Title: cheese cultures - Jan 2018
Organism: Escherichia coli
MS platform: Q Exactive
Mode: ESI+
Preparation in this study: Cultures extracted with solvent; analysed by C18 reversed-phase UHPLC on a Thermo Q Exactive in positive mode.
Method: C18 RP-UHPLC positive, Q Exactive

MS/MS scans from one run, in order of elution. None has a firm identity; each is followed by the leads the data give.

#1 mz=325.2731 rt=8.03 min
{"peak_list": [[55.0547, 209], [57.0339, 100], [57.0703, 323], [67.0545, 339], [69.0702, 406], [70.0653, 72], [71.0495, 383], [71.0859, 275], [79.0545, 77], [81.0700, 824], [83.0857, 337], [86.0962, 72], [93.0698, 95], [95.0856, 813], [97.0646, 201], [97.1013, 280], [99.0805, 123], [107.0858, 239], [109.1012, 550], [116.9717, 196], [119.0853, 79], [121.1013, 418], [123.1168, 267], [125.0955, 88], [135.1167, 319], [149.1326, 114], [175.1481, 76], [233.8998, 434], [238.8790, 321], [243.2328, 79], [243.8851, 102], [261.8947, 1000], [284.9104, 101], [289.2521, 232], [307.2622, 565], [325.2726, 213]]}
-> Composition C20H37O3+; not identified further. Confidence 1.00.
Peak formulas, by exact mass: 325.2726 C20H37O3+ precursor; 307.2622 C20H35O2+ (H2O lost); 289.2521 C20H33O+ (2 H2O lost); 243.2328 C15H31O2+ (C5H6O lost); 175.1481 C13H19+; 149.1326 C11H17+; 135.1167 C10H15+; 125.0955 C8H13O+; 123.1168 C9H15+; 121.1013 C9H13+; 119.0853 C9H11+; 109.1012 C8H13+; 107.0858 C8H11+; 99.0805 C6H11O+; 97.1013 C7H13+; 97.0646 C6H9O+; 95.0856 C7H11+; 93.0698 C7H9+; 83.0857 C6H11+; 81.0700 C6H9+; 79.0545 C6H7+; 71.0859 C5H11+; 71.0495 C4H7O+; 69.0702 C5H9+; 67.0545 C5H7+; 57.0703 C4H9+; 57.0339 C3H5O+; 55.0547 C4H7+

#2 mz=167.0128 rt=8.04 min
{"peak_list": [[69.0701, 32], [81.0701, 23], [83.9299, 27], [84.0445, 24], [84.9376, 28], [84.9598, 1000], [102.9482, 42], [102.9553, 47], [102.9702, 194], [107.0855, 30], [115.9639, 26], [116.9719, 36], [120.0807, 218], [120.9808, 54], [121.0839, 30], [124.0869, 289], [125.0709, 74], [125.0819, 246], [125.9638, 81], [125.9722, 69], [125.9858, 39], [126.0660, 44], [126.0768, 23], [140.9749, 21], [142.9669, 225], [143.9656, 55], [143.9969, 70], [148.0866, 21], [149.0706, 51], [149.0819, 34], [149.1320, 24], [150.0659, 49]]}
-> Reads as inorganic or metal-containing ion. A better scan would help confirm this. Confidence 0.78.

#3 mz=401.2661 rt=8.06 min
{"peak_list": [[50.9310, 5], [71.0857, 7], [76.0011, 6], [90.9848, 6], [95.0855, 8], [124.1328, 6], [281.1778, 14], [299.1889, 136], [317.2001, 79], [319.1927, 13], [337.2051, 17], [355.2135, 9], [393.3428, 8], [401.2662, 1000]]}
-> Composition C23H38NaO4+; not identified further. Another ion of the same compound would help confirm this.

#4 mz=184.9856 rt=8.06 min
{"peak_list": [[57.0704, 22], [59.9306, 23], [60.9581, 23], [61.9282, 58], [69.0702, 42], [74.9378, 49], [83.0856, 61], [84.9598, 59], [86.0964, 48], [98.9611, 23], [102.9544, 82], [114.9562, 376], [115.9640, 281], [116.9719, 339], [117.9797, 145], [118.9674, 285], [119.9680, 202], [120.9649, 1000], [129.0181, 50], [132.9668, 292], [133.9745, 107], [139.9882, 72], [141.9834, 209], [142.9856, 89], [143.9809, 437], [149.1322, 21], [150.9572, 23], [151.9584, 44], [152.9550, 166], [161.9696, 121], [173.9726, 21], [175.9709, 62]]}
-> Reads as inorganic or metal-containing ion. Confidence 0.80.

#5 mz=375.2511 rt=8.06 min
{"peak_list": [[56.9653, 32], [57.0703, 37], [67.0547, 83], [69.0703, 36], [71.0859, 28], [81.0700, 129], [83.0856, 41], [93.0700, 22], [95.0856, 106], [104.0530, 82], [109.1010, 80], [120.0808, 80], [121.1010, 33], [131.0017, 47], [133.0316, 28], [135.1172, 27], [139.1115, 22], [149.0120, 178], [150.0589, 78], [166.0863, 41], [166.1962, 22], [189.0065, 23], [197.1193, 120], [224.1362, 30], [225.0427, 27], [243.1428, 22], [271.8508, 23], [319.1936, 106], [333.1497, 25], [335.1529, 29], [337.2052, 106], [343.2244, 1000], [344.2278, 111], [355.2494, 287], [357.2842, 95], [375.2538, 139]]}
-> Composition C23H35O4+; not identified further. A better scan would help confirm this.

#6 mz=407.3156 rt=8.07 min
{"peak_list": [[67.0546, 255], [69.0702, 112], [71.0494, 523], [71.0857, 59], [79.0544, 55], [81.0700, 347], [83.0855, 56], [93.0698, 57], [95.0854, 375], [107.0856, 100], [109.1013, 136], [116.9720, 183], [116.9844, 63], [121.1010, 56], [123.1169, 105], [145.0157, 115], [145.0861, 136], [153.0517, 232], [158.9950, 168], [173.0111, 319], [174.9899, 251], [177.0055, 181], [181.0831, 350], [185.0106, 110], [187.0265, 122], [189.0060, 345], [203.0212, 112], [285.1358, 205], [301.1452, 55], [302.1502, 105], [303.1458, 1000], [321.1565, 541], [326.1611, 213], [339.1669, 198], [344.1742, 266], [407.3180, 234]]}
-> Tentative composition C25H43O4+. Another ion of the same compound would help confirm this. Much of the strong signal is not assigned to this ion.

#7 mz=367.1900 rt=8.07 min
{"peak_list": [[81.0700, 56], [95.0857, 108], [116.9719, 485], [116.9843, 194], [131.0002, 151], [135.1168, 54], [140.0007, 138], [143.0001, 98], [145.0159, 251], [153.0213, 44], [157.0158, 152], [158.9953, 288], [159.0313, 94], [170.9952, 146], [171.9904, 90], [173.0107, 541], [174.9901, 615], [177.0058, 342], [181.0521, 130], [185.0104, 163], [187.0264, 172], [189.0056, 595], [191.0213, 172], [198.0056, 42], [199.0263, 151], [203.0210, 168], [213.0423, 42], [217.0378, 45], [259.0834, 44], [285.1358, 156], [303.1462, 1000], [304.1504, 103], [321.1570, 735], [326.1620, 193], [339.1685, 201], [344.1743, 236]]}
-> Small ions: 135.1168 C10H15+, 95.0857 C7H11+, 81.0700 C6H9+.

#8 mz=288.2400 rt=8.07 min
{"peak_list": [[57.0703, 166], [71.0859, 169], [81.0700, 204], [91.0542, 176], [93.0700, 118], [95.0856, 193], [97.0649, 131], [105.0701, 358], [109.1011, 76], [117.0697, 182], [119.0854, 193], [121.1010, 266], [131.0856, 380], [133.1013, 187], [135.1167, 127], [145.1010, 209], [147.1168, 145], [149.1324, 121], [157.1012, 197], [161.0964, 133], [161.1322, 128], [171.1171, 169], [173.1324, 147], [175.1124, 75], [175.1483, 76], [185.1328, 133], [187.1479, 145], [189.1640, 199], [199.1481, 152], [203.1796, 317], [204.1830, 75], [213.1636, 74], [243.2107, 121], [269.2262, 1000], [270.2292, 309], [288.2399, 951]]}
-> Small ions: 149.1324 C11H17+, 135.1167 C10H15+, 121.1010 C9H13+, 109.1011 C8H13+, 95.0856 C7H11+, 93.0700 C7H9+, 81.0700 C6H9+, 71.0859 C5H11+, 57.0703 C4H9+.

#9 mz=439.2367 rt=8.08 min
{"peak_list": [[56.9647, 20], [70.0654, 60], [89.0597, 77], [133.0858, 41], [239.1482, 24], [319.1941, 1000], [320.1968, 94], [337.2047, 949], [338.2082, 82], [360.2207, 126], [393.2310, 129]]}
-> Mass differences fit CH2O2 to 393.2310. Small ions: 89.0597 C4H9O2+, 70.0654 C4H8N+. Ranked ion formulas (unconfirmed): C21H35N4O4S+ (score 0.14, explains 93%).

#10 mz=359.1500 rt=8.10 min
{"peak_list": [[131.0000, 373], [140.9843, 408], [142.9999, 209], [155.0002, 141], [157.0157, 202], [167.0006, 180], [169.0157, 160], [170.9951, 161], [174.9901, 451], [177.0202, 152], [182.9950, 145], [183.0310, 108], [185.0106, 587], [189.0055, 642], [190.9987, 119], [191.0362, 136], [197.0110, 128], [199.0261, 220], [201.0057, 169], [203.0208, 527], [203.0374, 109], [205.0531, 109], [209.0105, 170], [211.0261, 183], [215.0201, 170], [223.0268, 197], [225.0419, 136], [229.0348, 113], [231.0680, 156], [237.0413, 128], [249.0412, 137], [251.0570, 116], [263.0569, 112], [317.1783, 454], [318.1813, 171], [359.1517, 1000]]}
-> Reads as metal adduct ion. Confidence 0.81.

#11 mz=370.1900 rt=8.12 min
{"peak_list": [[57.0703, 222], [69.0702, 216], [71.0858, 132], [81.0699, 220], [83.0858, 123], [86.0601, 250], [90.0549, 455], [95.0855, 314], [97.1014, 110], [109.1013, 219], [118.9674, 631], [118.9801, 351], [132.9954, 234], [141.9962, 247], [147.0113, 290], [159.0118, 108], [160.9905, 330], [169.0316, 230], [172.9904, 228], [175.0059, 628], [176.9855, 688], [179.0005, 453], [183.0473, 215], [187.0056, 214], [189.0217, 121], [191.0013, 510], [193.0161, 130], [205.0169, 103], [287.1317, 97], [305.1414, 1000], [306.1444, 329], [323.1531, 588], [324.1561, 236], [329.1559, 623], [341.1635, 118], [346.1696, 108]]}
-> Small ions: 109.1013 C8H13+, 97.1014 C7H13+, 95.0855 C7H11+, 90.0549 C3H8NO2+, 86.0601 C4H8NO+, 83.0858 C6H11+, 81.0699 C6H9+, 71.0858 C5H11+, 69.0702 C5H9+, 57.0703 C4H9+. Ranked ion formulas (unconfirmed): C15H32NO7S+ (score 0.43, explains 86%).

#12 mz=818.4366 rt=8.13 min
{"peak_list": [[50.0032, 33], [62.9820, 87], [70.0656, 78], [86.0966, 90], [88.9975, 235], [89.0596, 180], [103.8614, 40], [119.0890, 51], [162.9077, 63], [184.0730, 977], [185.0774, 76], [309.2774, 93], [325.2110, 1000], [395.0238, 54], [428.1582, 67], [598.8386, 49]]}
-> Small ions: 89.0596 C4H9O2+, 86.0966 C5H12N+, 70.0656 C4H8N+.

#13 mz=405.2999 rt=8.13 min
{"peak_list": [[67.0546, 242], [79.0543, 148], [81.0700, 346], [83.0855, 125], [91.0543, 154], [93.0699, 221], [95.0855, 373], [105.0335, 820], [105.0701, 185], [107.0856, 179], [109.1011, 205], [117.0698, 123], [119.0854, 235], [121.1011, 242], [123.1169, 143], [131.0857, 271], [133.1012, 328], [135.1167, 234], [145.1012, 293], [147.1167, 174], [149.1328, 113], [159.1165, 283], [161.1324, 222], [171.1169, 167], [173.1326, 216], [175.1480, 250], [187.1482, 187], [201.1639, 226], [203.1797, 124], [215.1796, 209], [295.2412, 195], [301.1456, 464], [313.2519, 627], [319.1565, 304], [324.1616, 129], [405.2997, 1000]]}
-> Ion C25H41O4+, likely [M+H]+ of C25H40O4; structure open. Likely class: Glycerolipids. Confidence 0.90.
Peak formulas, by exact mass: 405.2997 C25H41O4+ precursor; 313.2519 C22H33O+ (C3H8O3 lost); 295.2412 C22H31+; 215.1796 C16H23+; 203.1797 C15H23+; 201.1639 C15H21+; 187.1482 C14H19+; 175.1480 C13H19+; 173.1326 C13H17+; 171.1169 C13H15+; 161.1324 C12H17+; 159.1165 C12H15+; 149.1328 C11H17+; 147.1167 C11H15+; 145.1012 C11H13+; 135.1167 C10H15+; 133.1012 C10H13+; 131.0857 C10H11+; 123.1169 C9H15+; 121.1011 C9H13+; 119.0854 C9H11+; 117.0698 C9H9+; 109.1011 C8H13+; 107.0856 C8H11+; 105.0701 C8H9+; 105.0335 C7H5O+; 95.0855 C7H11+; 93.0699 C7H9+; 91.0543 C7H7+; 83.0855 C6H11+; 81.0700 C6H9+; 79.0543 C6H7+; 67.0546 C5H7+

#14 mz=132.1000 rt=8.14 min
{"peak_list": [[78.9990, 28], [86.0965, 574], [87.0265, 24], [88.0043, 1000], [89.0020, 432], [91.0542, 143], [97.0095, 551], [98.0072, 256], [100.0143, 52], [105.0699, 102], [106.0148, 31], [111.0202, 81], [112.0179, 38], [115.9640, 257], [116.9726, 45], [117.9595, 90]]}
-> Small ions: 86.0965 C5H12N+.

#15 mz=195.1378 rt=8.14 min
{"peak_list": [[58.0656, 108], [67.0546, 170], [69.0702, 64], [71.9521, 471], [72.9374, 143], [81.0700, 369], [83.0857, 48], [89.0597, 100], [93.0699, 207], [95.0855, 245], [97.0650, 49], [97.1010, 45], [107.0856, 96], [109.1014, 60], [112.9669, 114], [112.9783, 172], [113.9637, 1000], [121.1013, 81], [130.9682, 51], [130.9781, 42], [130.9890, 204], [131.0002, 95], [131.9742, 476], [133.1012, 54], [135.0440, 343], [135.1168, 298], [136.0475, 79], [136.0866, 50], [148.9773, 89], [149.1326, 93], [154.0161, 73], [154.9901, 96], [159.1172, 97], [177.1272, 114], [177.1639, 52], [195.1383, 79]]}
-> Tentative composition C12H19O2+. Much of the strong signal is not assigned to this ion.
